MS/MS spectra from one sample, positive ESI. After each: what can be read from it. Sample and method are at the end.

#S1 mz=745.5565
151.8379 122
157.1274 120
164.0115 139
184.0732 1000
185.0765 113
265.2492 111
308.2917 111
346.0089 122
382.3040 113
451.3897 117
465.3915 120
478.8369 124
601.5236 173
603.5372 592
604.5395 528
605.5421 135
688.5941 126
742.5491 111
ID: Ion formula probably C40H78N2O8P+. A better scan would help confirm this. Eluted at 9.4 min.

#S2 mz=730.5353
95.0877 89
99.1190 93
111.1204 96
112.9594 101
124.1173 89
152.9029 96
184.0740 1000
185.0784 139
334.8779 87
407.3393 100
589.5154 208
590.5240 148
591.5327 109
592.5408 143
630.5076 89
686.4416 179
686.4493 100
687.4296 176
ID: Ion formula probably C40H77NO8P+. Eluted at 9.5 min.
Fragment ions: 630.5076: C39H68NO5+ (CH9O3P lost); 591.5327: C38H71O4+ (C2H6NO4P lost); 590.5240: C34H73NO4P+ (C6H4O4 lost); 589.5154: C38H69O4+ (C2H8NO4P lost); 184.0740: C5H15NO4P+

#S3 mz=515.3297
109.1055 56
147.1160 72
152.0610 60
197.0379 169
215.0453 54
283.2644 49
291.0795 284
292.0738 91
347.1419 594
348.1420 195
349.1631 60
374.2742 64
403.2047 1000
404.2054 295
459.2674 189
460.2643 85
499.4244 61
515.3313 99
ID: C31H48O4P+; most likely C31H47O4P as [M+H]+. No structure assigned. Eluted at 9.5 min.
Fragment ions: 515.3313: C31H48O4P+ (precursor); 459.2674: C27H40O4P+ (C4H8 lost); 403.2047: C23H32O4P+ (C8H16 lost); 347.1419: C19H24O4P+ (C12H24 lost); 291.0795: C15H16O4P+; 215.0453: C9H12O4P+; 147.1160: C11H15+
Possible structures for C31H47O4P [M+H]+ (probability): 6% CC(=O)CP(=O)(Oc1ccc(C(C)(C)C)cc1C(C)(C)C)Oc1ccc(C(C)(C)C)cc1C(C)(C)C (in silico); 6% CC(C)(C)c1cc2c(c(C(C)(C)C)c1)OP(=O)(O)Oc1c(cc(C(C)(C)C)cc1C(C)(C)C)CCC2; 88% other

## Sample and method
Organism listed for the study: Homo sapiens
MS platform: maXis
Preparation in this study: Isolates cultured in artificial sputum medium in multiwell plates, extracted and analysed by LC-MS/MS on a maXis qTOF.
Medium: artificial sputum medium
Material: culture
Data set: CF Strains ASM Media
